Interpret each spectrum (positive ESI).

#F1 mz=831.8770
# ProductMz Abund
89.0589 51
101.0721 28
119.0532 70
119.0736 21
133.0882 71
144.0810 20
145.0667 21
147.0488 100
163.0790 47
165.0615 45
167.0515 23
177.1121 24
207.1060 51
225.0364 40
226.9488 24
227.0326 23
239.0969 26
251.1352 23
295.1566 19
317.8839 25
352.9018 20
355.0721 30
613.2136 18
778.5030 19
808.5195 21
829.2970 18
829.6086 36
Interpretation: Low-mass fragments fit 144.0810 C10H10N+, 89.0589 C4H9O2+. Formula: undetermined. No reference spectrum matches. RT = 9.9 min

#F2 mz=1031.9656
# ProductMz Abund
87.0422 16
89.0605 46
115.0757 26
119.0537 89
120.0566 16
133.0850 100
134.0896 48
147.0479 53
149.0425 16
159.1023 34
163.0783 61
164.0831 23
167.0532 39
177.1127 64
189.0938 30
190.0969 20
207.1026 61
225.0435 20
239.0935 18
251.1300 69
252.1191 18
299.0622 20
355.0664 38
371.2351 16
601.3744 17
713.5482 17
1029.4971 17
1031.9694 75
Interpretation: Low-mass fragments fit 159.1023 C8H15O3+, 115.0757 C6H11O2+, 89.0605 C4H9O2+. Formula: undetermined. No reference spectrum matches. RT = 9.8 min

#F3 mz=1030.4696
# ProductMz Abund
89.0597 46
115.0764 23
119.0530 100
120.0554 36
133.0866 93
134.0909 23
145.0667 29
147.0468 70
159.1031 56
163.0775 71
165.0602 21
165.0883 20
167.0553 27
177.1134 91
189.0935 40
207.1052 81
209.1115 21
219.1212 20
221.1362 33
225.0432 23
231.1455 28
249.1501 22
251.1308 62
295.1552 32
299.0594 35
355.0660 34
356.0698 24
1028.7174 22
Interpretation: Low-mass fragments fit 115.0764 C6H11O2+, 89.0597 C4H9O2+. Formula: undetermined. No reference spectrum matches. RT = 9.8 min

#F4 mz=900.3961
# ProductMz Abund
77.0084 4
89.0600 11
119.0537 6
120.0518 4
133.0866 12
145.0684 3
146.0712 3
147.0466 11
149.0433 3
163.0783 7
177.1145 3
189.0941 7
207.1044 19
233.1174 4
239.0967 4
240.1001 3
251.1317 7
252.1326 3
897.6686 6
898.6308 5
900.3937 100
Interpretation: Low-mass fragments fit 89.0600 C4H9O2+. Formula: undetermined. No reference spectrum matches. RT = 9.9 min

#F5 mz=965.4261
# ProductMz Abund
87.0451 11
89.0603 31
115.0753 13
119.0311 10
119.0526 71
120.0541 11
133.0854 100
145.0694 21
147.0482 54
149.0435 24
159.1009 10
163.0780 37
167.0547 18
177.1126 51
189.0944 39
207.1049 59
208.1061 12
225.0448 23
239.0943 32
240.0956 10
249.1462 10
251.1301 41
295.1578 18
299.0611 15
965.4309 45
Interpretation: Low-mass fragments fit 89.0603 C4H9O2+, 87.0451 C4H7O2+. Formula: undetermined. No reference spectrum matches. RT = 9.9 min

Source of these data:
Sample origin: Homo sapiens
Instrument: maXis
Preparation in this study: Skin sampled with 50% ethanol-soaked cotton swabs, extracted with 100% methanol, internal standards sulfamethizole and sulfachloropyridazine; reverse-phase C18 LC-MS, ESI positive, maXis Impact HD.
Run details: method: reverse phase C18, ESI positive, maXis Impact HD; treatment: immunosuppressant therapy after organ transplant; side: Left; time: clinic visit; material: face skin swab; extract: methanol 100%; clinical group: transplant recipients, chronic illness
Study: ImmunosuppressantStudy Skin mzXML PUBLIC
